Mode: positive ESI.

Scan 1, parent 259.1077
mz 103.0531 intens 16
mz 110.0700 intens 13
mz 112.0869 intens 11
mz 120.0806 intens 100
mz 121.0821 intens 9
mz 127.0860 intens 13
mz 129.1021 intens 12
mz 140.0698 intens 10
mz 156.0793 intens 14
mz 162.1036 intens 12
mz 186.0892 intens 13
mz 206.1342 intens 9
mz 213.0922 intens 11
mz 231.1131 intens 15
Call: Ion C14H15N2O3+, likely [M+H]+ of C14H14N2O3; structure open. A better scan would help confirm this. (p = 0.84). Retention 1.4 min.
Peak formulas, by exact mass: 103.0531 = C8H7+; 120.0806 = C8H10N+; 127.0860 = C6H11N2O+; 140.0698 = C7H10NO2+; 156.0793 = C11H10N+; 186.0892 = C12H12NO+; 231.1131 = C13H15N2O2+

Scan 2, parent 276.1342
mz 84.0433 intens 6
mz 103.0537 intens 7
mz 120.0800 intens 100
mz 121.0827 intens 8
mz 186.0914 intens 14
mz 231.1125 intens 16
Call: Tentatively Cyclo(S-Phe-S-Gln), NC(=O)CCC1NC(=O)C(Cc2ccccc2)NC1=O or a related isomer (C14H17N3O3, [M+H]+). Class: Carboxylic acids and derivatives. (p = 0.66). Retention 1.4 min.
Peak formulas, by exact mass: 84.0433 = C4H6NO+; 103.0537 = C8H7+; 120.0800 = C8H10N+; 186.0914 = C12H12NO+; 231.1125 = C13H15N2O2+
Chance of each structure for C14H17N3O3 [M+H]+: Cyclo(S-Phe-S-Gln), NC(=O)CCC1NC(=O)C(Cc2ccccc2)NC1=O: 66%; other: 34%

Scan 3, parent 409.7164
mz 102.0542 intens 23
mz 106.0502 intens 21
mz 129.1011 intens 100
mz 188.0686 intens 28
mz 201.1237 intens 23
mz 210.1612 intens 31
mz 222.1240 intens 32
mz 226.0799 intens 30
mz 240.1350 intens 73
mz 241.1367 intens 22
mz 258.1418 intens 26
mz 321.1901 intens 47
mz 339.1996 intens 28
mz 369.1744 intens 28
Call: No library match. No confident formula. Small ions: 102.0542 C4H8NO2+. Retention 1.3 min.

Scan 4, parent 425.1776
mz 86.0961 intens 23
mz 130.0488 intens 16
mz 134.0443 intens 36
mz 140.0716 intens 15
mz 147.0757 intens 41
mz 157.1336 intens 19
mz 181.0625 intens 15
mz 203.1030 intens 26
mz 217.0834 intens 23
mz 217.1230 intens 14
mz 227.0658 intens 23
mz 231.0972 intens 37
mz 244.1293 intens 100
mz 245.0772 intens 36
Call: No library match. No confident formula. Small ions: 157.1336 C8H17N2O+, 86.0961 C5H12N+. Possible markers: 86.0961 (leucine or isoleucine immonium). Retention 1.3 min.

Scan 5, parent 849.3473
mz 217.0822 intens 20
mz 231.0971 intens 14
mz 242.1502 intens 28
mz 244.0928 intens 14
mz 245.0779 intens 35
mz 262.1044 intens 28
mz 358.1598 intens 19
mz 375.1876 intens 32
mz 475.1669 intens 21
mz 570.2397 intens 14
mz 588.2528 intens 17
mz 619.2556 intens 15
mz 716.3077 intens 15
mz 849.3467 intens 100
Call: Best ion formula, uncertain: C33H53N8O18+. (p = 0.67). Retention 1.3 min.

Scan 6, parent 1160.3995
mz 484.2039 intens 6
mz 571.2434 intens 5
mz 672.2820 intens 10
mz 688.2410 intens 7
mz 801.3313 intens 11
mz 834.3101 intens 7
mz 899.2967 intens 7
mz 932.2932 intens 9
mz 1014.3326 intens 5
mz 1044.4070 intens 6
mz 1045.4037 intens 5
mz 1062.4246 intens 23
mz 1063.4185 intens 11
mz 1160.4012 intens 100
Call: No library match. No confident formula. Mass differences fit H3PO4 to 1062.4246, C6H10O4 to 1014.3326. Retention 1.3 min.

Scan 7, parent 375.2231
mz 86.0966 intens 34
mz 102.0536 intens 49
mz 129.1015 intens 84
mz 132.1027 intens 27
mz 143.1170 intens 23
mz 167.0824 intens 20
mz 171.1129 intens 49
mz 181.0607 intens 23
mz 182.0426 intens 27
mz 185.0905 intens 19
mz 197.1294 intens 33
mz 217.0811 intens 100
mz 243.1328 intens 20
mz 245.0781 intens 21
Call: Ion C16H31N4O6+, likely [M+H]+ of C16H30N4O6; structure open. (p = 0.79). Retention 1.1 min.
Peak formulas, by exact mass: 86.0966 = C5H12N+; 102.0536 = C4H8NO2+; 129.1015 = C6H13N2O+; 143.1170 = C7H15N2O+; 171.1129 = C8H15N2O2+; 181.0607 = C8H9N2O3+; 185.0905 = C8H13N2O3+; 217.0811 = C8H13N2O5+; 243.1328 = C11H19N2O4+

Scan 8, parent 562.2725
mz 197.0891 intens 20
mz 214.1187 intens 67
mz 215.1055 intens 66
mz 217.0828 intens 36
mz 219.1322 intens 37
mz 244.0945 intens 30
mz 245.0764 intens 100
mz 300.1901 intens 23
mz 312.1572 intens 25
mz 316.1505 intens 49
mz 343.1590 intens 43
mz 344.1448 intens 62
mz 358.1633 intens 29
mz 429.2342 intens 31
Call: Ion C23H40N5O11+, likely [M+H]+ of C23H39N5O11; structure open. (p = 0.78). Retention 1.3 min.
Peak formulas, by exact mass: 214.1187 = C9H16N3O3+; 215.1055 = C14H15O2+; 219.1322 = C9H19N2O4+; 244.0945 = C14H14NO3+; 245.0764 = C9H13N2O6+; 300.1901 = C14H26N3O4+; 316.1505 = C13H22N3O6+; 344.1448 = C14H22N3O7+; 358.1633 = C20H24NO5+

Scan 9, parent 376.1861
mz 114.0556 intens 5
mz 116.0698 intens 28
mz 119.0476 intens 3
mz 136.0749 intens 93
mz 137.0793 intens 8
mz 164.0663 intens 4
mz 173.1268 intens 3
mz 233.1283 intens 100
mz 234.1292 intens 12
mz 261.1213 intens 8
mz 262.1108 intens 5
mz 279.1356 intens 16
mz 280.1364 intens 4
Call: Tentatively Pro-Tyr-Pro, O=C(NC(Cc1ccc(O)cc1)C(=O)N1CCCC1C(=O)O)C1CCCN1 or a related isomer (C19H25N3O5, [M+H]+). Class: Polypeptides. (p = 0.64). Retention 1.4 min.
Peak formulas, by exact mass: 114.0556 = C5H8NO2+; 116.0698 = C5H10NO2+; 136.0749 = C8H10NO+; 233.1283 = C13H17N2O2+; 261.1213 = C14H17N2O3+
Chance of each structure for C19H25N3O5 [M+H]+: Pro-Tyr-Pro, O=C(NC(Cc1ccc(O)cc1)C(=O)N1CCCC1C(=O)O)C1CCCN1: 64%; Tyr-Pro-Pro, NC(Cc1ccc(O)cc1)C(=O)N1CCCC1C(=O)N1CCCC1C(=O)O: 8%; other: 28%

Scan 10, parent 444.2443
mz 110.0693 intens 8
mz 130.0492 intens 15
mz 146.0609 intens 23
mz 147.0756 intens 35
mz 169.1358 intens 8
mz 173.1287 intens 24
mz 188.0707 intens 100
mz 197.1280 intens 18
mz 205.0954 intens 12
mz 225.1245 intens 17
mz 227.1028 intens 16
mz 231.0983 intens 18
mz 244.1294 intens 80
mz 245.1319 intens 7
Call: Best ion formula, uncertain: C19H34N5O7+. (p = 0.56). Retention 1.2 min.
Peak formulas, by exact mass: 110.0693 = C5H8N3+; 130.0492 = C5H8NO3+; 147.0756 = C5H11N2O3+; 173.1287 = C8H17N2O2+; 188.0707 = C11H10NO2+; 197.1280 = C10H17N2O2+; 205.0954 = C11H13N2O2+; 227.1028 = C10H15N2O4+

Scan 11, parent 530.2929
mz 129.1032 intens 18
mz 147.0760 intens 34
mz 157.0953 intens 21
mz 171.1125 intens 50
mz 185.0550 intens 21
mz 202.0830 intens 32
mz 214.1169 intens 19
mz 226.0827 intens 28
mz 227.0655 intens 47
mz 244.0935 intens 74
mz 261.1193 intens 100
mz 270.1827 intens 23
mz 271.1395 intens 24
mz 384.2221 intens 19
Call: Tentatively CCC(C)C(N)C(=O)NCC(=O)NC(C(=O)NC(CC(N)=O)C(=O)NC(CCC(N)=O)C(=O)O)C(C)C or a related isomer (C22H39N7O8, [M+H]+). Class: Polypeptides. (p = 0.51). Retention 1.2 min.
Peak formulas, by exact mass: 147.0760 = C5H11N2O3+; 171.1125 = C8H15N2O2+; 214.1169 = C9H16N3O3+; 270.1827 = C18H24NO+; 384.2221 = C17H30N5O5+
Chance of each structure for C22H39N7O8 [M+H]+: CCC(C)C(N)C(=O)NCC(=O)NC(C(=O)NC(CC(N)=O)C(=O)NC(CCC(N)=O)C(=O)O)C(C)C: 14%; CC(C)CC(N)C(=O)NCC(=O)NC(C(=O)NC(CC(N)=O)C(=O)NC(CCC(N)=O)C(=O)O)C(C)C (in silico): 3%; other: 83%

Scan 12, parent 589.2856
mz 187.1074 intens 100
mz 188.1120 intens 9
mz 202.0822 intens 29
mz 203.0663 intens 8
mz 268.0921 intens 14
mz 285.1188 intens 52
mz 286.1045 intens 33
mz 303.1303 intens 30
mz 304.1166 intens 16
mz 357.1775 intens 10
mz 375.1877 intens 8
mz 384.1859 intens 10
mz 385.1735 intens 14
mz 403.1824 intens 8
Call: Best ion formula, uncertain: C24H41N6O11+. (p = 0.55). Retention 0.9 min.
Peak formulas, by exact mass: 187.1074 = C8H15N2O3+; 202.0822 = C7H12N3O4+; 268.0921 = C11H14N3O5+; 357.1775 = C15H25N4O6+; 385.1735 = C21H25N2O5+

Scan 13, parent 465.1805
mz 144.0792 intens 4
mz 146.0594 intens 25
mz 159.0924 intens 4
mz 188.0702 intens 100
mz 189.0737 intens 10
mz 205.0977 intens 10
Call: Best ion formula, uncertain: C21H29N4O6S+. (p = 0.61). Retention 1.1 min.
Peak formulas, by exact mass: 146.0594 = C9H8NO+; 188.0702 = C11H10NO2+
Chance of each structure for C21H28N4O6S [M+H]+: CSCCC(NC(=O)C(N)CCC(=O)O)C(=O)NC(Cc1c[nH]c2ccccc12)C(=O)O: 15%; CSCCC(N)C(=O)NC(CCC(=O)O)C(=O)NC(Cc1c[nH]c2ccccc12)C(=O)O: 10%; other: 75%

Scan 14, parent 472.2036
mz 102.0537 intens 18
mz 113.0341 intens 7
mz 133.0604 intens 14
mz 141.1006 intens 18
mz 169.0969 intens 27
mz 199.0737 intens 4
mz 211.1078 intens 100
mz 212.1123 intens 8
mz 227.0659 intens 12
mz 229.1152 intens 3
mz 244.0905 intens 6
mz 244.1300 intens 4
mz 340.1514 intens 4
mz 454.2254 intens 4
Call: Best ion formula, uncertain: C19H30N5O9+. (p = 0.59). Retention 1.3 min.
Peak formulas, by exact mass: 102.0537 = C4H8NO2+; 113.0341 = C4H5N2O2+; 133.0604 = C4H9N2O3+; 141.1006 = C7H13N2O+; 169.0969 = C8H13N2O2+; 211.1078 = C10H15N2O3+; 227.0659 = C9H11N2O5+; 244.0905 = C9H14N3O5+

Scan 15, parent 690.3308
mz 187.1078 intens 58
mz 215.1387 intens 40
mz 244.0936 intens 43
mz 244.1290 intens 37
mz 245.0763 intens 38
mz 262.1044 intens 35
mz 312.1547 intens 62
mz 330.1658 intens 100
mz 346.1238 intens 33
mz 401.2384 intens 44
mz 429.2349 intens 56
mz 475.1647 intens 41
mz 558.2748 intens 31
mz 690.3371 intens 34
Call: Ion C28H48N7O13+, likely [M+H]+ of C28H47N7O13; structure open. (p = 0.81). Retention 1.1 min.
Peak formulas, by exact mass: 187.1078 = C8H15N2O3+; 215.1387 = C10H19N2O3+

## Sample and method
Sample origin: Staphylococcus aureus
Mass spectrometer: impact
Sample metadata: medium: CA-MHB; method: positive polarity, MS2; time: 3.5 h; strain: LAC
Title: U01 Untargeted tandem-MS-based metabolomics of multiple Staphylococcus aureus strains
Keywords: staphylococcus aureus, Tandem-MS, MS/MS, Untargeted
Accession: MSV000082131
